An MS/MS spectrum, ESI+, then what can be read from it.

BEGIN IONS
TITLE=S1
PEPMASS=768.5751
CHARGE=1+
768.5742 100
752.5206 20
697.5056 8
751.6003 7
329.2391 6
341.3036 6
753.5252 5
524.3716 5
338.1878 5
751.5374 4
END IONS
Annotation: Tentative composition C40H83NO10P+. RT = 14.3 min

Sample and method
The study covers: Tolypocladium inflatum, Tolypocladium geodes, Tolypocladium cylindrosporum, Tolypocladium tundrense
Acquired on: 6545 Q-TOF LC/MS
Preparation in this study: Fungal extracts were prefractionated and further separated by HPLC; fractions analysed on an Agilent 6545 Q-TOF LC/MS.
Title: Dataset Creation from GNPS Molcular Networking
Keywords: fungi, peptaibols, peptaibiotics, tolypocladamide
